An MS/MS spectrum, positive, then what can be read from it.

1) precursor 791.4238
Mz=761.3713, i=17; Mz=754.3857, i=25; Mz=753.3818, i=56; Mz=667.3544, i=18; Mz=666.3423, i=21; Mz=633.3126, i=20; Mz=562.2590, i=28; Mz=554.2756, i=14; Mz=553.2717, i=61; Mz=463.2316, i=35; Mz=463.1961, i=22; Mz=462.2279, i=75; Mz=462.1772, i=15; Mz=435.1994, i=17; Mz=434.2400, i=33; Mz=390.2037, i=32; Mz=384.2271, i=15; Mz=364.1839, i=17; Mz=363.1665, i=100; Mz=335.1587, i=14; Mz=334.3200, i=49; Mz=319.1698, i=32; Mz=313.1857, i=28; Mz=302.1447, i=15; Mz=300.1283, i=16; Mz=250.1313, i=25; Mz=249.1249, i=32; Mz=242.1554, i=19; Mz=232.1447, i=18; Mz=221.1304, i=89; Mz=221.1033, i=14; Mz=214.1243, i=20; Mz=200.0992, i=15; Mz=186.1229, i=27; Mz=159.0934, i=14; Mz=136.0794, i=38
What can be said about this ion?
Not annotated. Observed at 291 s.

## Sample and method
Source given for the study: animalia
MS platform: maXis
Preparation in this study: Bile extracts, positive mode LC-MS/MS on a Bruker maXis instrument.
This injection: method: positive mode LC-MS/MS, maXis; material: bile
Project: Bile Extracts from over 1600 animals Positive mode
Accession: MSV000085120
